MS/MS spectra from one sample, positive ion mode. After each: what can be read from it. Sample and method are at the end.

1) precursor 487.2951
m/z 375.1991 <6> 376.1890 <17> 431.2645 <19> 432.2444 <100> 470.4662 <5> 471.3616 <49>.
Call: Composition C29H44O4P+; not identified further. This scan alone may not settle the call. RT 863 s.

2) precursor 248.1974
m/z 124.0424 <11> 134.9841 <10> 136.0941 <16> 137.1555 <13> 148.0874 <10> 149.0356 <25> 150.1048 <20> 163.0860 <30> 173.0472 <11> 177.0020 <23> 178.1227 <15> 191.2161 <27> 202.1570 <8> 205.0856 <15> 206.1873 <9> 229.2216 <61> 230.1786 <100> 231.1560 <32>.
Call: Tentative composition C14H27NNaO+. Another ion of the same compound would help confirm this. Some main peaks are unassigned, so the spectrum may be mixed. RT 869 s.

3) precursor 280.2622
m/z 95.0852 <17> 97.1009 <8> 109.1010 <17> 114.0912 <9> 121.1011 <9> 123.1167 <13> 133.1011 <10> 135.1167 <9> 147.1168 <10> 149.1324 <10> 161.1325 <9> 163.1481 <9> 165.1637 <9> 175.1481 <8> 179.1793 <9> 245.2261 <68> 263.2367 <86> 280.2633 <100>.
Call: A weak lead: FA 18:2 amide, C18H33NO, [M+H]+. Confidence 0.65. RT 874 s.
Assigned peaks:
  95.0852 = C7H11+ (loss of C11H23NO)
  97.1009 = C7H13+ (loss of C11H21NO)
  109.1010 = C8H13+ (loss of C10H21NO)
  114.0912 = C6H12NO+ (loss of C12H22)
  121.1011 = C9H13+ (loss of C9H21NO)
  123.1167 = C9H15+ (loss of C9H19NO)
  133.1011 = C10H13+ (loss of C8H21NO)
  135.1167 = C10H15+ (loss of C8H19NO)
  147.1168 = C11H15+ (loss of C7H19NO)
  149.1324 = C11H17+ (loss of C7H17NO)
  163.1481 = C12H19+ (loss of C6H15NO)
  165.1637 = C12H21+ (loss of C6H13NO)
  179.1793 = C13H23+ (loss of C5H11NO)
  245.2261 = C18H29+ (loss of H2O + NH3)
  263.2367 = C18H31O+ (loss of NH3)
  280.2633 = C18H34NO+ (precursor)

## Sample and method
Organism or sample type: Homo sapiens
Mass spectrometer: LTQ Orbitrap Velos
Study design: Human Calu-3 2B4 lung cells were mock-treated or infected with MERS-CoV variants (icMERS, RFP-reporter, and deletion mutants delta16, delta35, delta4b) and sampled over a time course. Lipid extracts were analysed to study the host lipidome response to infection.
Material: Calu-3 2B4 cells
Treatment: MERS-CoV delta16 mutant infection
Time: 18 hours
Method: lipidomics, positive mode
Project: Human Calu-3 cell lipidome response to an icMERS coronavirus
